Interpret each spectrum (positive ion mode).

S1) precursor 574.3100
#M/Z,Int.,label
67.0545,14,C5H7+
72.0732,5,
79.0543,8,C6H7+
81.0701,13,C6H9+
93.0701,8,C7H9+
95.0854,26,C7H11+
107.0857,8,C8H11+
135.1170,8,C10H15+
190.8894,6,
389.3063,100,C25H41O3+
435.1965,7,
542.8185,7,
551.0735,8,
Annotation: Tentatively the lipid PE 21:1;O (C26H50NO9P, [M+Na]+). Another ion of the same compound would help confirm this. Confidence 0.75. RT = 6.6 min

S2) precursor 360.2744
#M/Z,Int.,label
55.0547,23,C4H7+
62.9709,6,
67.0546,30,C5H7+
69.0700,6,C5H9+
71.0857,54,C5H11+
79.0545,24,C6H7+
81.0336,6,C5H5O+
81.0701,12,C6H9+
83.0856,30,C6H11+
91.0541,7,C7H7+
93.0701,12,C7H9+
95.0856,11,C7H11+
97.1012,71,C7H13+
99.0805,48,C6H11O+
105.0697,9,C8H9+
107.0854,32,C8H11+
109.1010,9,C8H13+
125.0960,100,C8H13O+
135.0806,28,C9H11O+
147.1170,7,C11H15+
151.1116,23,C10H15O+
153.0910,11,C9H13O2+
203.1274,98,C10H19O4+
272.7554,6,
277.2163,27,C18H29O2+ loss of CH9NO3
309.2429,8,
356.7061,7,
Annotation: C19H38NO5+; most likely C19H34O5 as [M+NH4]+. No structure assigned. Confidence 0.89. RT = 6.6 min.
Chance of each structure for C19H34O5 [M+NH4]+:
- 10-nonanoyloxy-10-oxodecanoic acid, CCCCCCCCC(=O)OC(=O)CCCCCCCCC(=O)O, p=8%
- 9-decanoyloxy-9-oxononanoic acid, CCCCCCCCCC(=O)OC(=O)CCCCCCCC(=O)O, p=4%
- none of these, p=88%

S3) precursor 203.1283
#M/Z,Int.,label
55.0547,15,C4H7+
67.0544,6,C5H7+
68.9483,6,
81.0702,9,C6H9+
83.0857,30,C6H11+
97.1012,78,C7H13+
105.0696,7,C8H9+ loss of C2H10O4
107.0855,32,C8H11+ loss of C2H8O4
109.1109,7,
111.9684,46,
112.9669,27,
119.9571,7,
121.9568,34,
125.0961,100,C8H13O+ loss of C2H6O3
129.9798,7,
186.0507,11,
203.1275,25,precursor
Annotation: [M+H]+ of C10H18O4; best candidate, uncertain: COC(=O)CCCCCCCC(=O)O. Confidence 0.56. RT = 6.7 min.
Chance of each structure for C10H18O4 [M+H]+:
- COC(=O)CCCCCCCC(=O)O, p=56%
- Sebacic acid, O=C(O)CCCCCCCCC(=O)O, p=16%
- none of these, p=28%

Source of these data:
Sample origin: Mus musculus
Acquired on: Q Exactive
Extract: methanol-water (1:1)
Sex: female
Method: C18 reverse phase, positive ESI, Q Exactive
Dataset: ABX 3D Mouse Plates 17-21
